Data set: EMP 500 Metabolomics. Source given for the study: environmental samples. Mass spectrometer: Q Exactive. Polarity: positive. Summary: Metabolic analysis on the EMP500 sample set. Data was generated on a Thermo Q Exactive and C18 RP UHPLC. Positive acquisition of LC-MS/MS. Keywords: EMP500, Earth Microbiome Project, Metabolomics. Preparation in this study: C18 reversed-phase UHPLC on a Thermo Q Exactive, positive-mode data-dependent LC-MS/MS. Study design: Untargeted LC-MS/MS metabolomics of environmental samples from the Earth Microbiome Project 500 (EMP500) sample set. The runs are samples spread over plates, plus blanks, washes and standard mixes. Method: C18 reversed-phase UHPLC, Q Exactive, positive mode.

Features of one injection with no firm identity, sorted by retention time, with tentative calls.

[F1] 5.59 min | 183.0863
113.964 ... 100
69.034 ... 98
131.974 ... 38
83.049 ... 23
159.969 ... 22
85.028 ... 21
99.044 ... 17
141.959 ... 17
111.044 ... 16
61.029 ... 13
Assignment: Likely formula C6H14O6 ([M+H]+, ion C6H15O6+). Confidence 1.00.
Chance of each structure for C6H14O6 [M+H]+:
- Mannitol, OCC(O)C(O)C(O)C(O)CO 0.47
- none of these 0.53

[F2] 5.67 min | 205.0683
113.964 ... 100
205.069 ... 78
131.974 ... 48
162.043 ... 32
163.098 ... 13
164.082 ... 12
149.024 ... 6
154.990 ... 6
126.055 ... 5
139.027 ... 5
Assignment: The ion is C6H14NaO6+. This ion alone may not settle the call. Much of the strong signal is not assigned to this ion.

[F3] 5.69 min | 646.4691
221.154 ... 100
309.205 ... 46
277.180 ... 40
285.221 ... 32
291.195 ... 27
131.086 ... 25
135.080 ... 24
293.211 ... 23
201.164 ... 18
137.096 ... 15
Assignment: Low-mass fragments fit 131.086 C10H11+. Formula candidates: C38H64NO7+ (score 0.54, explains 100%). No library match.

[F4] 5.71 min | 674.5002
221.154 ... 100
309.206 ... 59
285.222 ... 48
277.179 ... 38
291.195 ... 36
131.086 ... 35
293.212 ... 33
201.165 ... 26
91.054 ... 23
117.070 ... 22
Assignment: Low-mass fragments fit 131.086 C10H11+, 117.070 C9H9+, 91.054 C7H7+. Commonly read as 91.054 (benzyl or tropylium), though other structures fit. Formula candidates: C40H68NO7+ (score 0.61, explains 100%). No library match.

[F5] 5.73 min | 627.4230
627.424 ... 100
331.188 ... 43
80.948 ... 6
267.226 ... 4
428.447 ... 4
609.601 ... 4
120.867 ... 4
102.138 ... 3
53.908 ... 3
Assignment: Ion formula probably C36H60NaO7+. Confidence 0.51.

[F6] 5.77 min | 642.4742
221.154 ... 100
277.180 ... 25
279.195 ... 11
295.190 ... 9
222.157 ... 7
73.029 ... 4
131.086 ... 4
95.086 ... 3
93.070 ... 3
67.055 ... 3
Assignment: Formula candidates: C39H64NO6+ (score 0.47, explains 95%). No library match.

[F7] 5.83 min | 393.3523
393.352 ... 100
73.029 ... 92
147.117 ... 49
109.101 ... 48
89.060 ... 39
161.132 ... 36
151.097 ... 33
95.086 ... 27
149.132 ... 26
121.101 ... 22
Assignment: Low-mass fragments fit 161.132 C12H17+, 149.132 C11H17+, 147.117 C11H15+, 121.101 C9H13+, 109.101 C8H13+, 95.086 C7H11+, 89.060 C4H9O2+, 73.029 C3H5O2+. Commonly read as 89.060 (polyethylene glycol unit), though other structures fit. Formula: undetermined. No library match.

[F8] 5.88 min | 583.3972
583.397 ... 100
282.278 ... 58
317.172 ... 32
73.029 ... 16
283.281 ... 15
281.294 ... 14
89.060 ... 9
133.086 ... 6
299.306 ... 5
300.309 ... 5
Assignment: Ion formula probably C34H56NaO6+. This scan alone may not settle the call.
